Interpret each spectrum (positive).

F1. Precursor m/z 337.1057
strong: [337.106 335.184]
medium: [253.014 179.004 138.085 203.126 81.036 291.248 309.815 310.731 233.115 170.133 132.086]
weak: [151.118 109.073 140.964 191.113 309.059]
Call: Ion formula C18H18NaO5+; adduct and structure open. This ion alone may not settle the call. Retention time: 3.5 min.

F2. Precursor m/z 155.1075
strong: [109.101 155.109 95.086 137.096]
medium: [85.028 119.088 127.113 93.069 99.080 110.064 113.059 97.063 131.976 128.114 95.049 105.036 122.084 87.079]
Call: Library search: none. No confident formula. Neutral losses: H2O to 137.096, CO to 127.113, CH2O2 to 109.101, C2H4O2 to 95.086. By mass alone: 137.096 C9H13O+, 109.101 C8H13+, 95.086 C7H11+. Retention time: 3.2 min.

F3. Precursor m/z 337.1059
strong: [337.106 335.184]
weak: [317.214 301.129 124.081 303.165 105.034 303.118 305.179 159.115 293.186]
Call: Ion formula C18H18NaO5+; adduct and structure open. This ion alone may not settle the call. Retention time: 3.4 min.

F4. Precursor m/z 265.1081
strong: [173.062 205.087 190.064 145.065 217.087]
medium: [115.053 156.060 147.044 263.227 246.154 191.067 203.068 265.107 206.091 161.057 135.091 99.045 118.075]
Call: Ion formula C14H17O5+; adduct and structure open. A better scan would help confirm this. Retention time: 3.2 min.

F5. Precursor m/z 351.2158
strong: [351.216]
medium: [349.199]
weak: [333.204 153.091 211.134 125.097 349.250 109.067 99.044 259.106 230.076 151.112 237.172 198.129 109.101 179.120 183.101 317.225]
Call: Tentative composition C18H32NaO5+. A better scan would help confirm this. Retention time: 3.3 min.

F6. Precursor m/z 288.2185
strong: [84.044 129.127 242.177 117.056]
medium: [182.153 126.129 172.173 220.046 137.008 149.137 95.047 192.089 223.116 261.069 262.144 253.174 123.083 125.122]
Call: Tentative composition C15H30NO4+. A better scan would help confirm this. Retention time: 3.4 min.

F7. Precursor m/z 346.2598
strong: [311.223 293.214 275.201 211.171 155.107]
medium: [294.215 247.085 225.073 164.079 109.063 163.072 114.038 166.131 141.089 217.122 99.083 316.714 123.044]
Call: Ion formula C18H36NO5+; adduct and structure open. Some main peaks are unassigned, so the spectrum may be mixed. Retention time: 3.3 min.

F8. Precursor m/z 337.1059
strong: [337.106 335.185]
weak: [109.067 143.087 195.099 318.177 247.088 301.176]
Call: Tentative composition C18H18NaO5+. This ion alone may not settle the call. Retention time: 3.4 min.

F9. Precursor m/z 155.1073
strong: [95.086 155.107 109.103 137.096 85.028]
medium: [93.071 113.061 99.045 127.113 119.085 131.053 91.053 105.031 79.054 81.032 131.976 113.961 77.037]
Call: C9H15O2+; most likely C9H14O2 as [M+H]+. No structure assigned. A better scan would help confirm this. Confidence 0.93. Retention time: 3.2 min.
Peak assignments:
79.054: C6H7+ (C3H8O2 lost)
85.028: C4H5O2+ (C5H10 lost)
95.086: C7H11+ (C2H4O2 lost)
113.061: C6H9O2+ (C3H6 lost)
119.085: C9H11+ (2 H2O lost)
137.096: C9H13O+ (H2O lost)
155.107: precursor

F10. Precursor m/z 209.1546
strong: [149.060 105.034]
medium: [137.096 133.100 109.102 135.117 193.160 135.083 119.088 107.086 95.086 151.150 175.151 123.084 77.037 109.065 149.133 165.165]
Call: Ion formula C13H21O2+; adduct and structure open. A better scan would help confirm this. Retention time: 3.2 min.

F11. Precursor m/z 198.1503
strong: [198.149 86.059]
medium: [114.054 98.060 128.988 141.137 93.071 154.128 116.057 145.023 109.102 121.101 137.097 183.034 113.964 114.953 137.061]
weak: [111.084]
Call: Tentative composition C11H20NO2+. A better scan would help confirm this. Retention time: 3.3 min.

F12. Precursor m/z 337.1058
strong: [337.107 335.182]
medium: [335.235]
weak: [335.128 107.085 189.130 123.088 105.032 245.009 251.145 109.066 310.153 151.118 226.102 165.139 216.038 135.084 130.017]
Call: Ion formula C18H18NaO5+; adduct and structure open. This ion alone may not settle the call. Retention time: 3.3 min.

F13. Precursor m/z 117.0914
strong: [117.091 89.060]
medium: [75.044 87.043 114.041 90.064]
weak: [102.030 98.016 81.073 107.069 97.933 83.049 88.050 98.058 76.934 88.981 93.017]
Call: C6H13O2+; most likely C6H12O2 as [M+H]+. No structure assigned. A better scan would help confirm this. Confidence 0.89. Retention time: 3.3 min.
Candidates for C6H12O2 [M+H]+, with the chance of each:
Butyl acetate, CCCCOC(C)=O, p=40%
Methyl pentanoate, CCCCC(=O)OC, p=18%
2-propan-2-yloxetan-3-ol, CC(C)C1OCC1O, p=5%
none of these, p=37%
Peak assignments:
75.044: C3H7O2+ (C3H6 lost)
83.049: C5H7O+ (CH6O lost)
89.060: C4H9O2+ (C2H4 lost)
117.091: precursor

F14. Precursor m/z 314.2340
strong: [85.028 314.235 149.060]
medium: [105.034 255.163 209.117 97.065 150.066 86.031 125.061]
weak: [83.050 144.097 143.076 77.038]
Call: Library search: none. Ranked ion formulas (unconfirmed): C17H32NO4+ (score 0.62, explains 47%). Under C17H32NO4+: fragment formulas: 149.060 C9H9O2+, 125.061 C7H9O2+, 105.034 C7H5O+, 97.065 C6H9O+, 85.028 C4H5O2+. Retention time: 3.4 min.

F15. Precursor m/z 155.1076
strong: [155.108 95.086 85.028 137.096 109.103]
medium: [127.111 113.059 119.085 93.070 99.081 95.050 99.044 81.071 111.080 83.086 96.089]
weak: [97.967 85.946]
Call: C9H15O2+; most likely C9H14O2 as [M+H]+. No structure assigned. Confidence 0.89. Retention time: 3.2 min.
Candidates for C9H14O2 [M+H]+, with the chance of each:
5-pent-1-enyloxolan-2-one, CCCC=CC1CCC(=O)O1, p=14%
5-(3-methylbut-1-enyl)oxolan-2-one, CC(C)C=CC1CCC(=O)O1, p=4%
none of these, p=82%
Peak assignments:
81.071: C6H9+ (C3H6O2 lost)
83.086: C6H11+ (C3H4O2 lost)
85.028: C4H5O2+ (C5H10 lost)
93.070: C7H9+ (C2H6O2 lost)
95.050: C6H7O+ (C3H8O lost)
95.086: C7H11+ (C2H4O2 lost)
99.044: C5H7O2+ (C4H8 lost)
99.081: C6H11O+ (C3H4O lost)
111.080: C7H11O+ (C2H4O lost)
113.059: C6H9O2+ (C3H6 lost)
119.085: C9H11+ (2 H2O lost)
127.111: C8H15O+ (CO lost)
137.096: C9H13O+ (H2O lost)
155.108: precursor

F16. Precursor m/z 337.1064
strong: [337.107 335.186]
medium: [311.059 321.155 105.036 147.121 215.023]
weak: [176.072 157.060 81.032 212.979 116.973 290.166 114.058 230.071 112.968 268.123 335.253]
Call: Ion formula C18H18NaO5+; adduct and structure open. This ion alone may not settle the call. Retention time: 3.5 min.

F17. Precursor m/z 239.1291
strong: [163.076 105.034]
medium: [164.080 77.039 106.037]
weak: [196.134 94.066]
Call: C13H19O4+; most likely C13H18O4 as [M+H]+. No structure assigned. Class: Benzene and substituted derivatives. A better scan would help confirm this. Confidence 0.92. Retention time: 3.5 min.
Candidates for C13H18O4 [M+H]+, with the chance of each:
1-(2-hydroxypropoxy)propan-2-yl benzoate, CC(O)COCC(C)OC(=O)c1ccccc1, p=17%
1-(1-hydroxypropan-2-yloxy)propan-2-yl benzoate, CC(CO)OCC(C)OC(=O)c1ccccc1, p=8%
2-(2-hydroxypropoxy)propyl benzoate, CC(O)COC(C)COC(=O)c1ccccc1, p=8%
3-(3-hydroxypropoxy)propyl benzoate, O=C(OCCCOCCCO)c1ccccc1, p=5%
2-(1-hydroxypropan-2-yloxy)propyl benzoate, CC(CO)OC(C)COC(=O)c1ccccc1, p=4%
none of these, p=58%
Peak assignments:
77.039: C6H5+ (C7H14O4 lost)
105.034: C7H5O+ (C6H14O3 lost)
163.076: C10H11O2+ (C3H8O2 lost)

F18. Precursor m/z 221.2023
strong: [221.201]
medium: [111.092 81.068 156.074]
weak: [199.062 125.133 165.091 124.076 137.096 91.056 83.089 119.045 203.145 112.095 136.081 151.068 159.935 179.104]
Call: Tentative composition C14H25N2+. Retention time: 3.5 min.

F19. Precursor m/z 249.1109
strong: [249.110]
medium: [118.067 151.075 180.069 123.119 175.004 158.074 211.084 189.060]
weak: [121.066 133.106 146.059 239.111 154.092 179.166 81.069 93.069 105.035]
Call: Tentative composition C12H18NaO4+. A better scan would help confirm this. Retention time: 3.3 min.

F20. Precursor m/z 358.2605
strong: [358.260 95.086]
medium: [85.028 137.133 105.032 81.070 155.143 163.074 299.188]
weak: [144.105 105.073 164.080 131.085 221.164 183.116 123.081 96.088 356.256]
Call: Tentative composition C19H36NO5+. A better scan would help confirm this. Confidence 0.85. Retention time: 3.4 min.
Peak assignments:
81.070: C6H9+
85.028: C4H5O2+
95.086: C7H11+
123.081: C8H11O+
131.085: C10H11+
137.133: C10H17+
155.143: C10H19O+
183.116: C14H15+ (C5H21NO5 lost)

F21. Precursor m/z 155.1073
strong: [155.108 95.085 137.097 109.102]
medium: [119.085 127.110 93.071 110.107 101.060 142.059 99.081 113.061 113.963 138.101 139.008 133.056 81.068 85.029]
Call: C9H15O2+; most likely C9H14O2 as [M+H]+. No structure assigned. Class: Lactones. A better scan would help confirm this. Confidence 0.92. Retention time: 3.3 min.
Candidates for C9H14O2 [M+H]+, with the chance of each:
Octahydrocoumarin, trans-(-)-, O=C1CCC2CCCCC2O1, p=30%
5-pent-1-enyloxolan-2-one, CCCC=CC1CCC(=O)O1, p=16%
5-(3-methylbut-1-enyl)oxolan-2-one, CC(C)C=CC1CCC(=O)O1, p=4%
5-(2,2-dimethylcyclopropyl)oxolan-2-one, CC1(C)CC1C1CCC(=O)O1, p=3%
none of these, p=47%
Peak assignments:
85.029: C4H5O2+ (C5H10 lost)
93.071: C7H9+ (C2H6O2 lost)
95.085: C7H11+ (C2H4O2 lost)
99.081: C6H11O+ (C3H4O lost)
101.060: C5H9O2+ (C4H6 lost)
109.102: C8H13+ (CH2O2 lost)
113.061: C6H9O2+ (C3H6 lost)
119.085: C9H11+ (2 H2O lost)
137.097: C9H13O+ (H2O lost)
155.108: precursor

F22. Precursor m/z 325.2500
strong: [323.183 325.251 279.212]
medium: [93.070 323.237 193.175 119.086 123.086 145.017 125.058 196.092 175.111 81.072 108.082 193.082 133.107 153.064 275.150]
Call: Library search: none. No confident formula. By mass alone: 119.086 C9H11+, 93.070 C7H9+. Retention time: 3.3 min.

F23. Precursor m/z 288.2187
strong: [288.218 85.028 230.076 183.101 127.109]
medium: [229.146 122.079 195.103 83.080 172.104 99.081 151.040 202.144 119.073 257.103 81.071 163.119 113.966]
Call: Ion formula C15H30NO4+; adduct and structure open. A better scan would help confirm this. Some main peaks are unassigned, so the spectrum may be mixed. Retention time: 3.2 min.

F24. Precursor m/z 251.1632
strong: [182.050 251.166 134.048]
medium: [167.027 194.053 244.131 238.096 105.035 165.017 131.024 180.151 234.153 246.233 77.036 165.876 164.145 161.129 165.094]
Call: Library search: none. No confident formula. Retention time: 3.4 min.

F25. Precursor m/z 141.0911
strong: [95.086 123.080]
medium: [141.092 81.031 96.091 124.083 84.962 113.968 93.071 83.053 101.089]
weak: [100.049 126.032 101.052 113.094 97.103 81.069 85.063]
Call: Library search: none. Ranked ion formulas (unconfirmed): C8H13O2+ (score 0.92, explains 32%). Under C8H13O2+: peaks explained: 123.080 C8H11O+, 95.086 C7H11+, 93.071 C7H9+, 81.069 C6H9+. Neutral losses: H2O to 123.080, CH2O2 to 95.086. Retention time: 3.4 min.

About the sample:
Sample origin: Homo sapiens
Instrument: maXis
Preparation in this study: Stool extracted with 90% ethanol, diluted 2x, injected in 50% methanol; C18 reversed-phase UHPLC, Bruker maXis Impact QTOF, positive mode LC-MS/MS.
Extract: 90% ethanol
Clinical group: rotavirus vaccine non-responder
Material: stool
Treatment: antibiotic use: <1 week
Cesarean delivery: No
Dataset: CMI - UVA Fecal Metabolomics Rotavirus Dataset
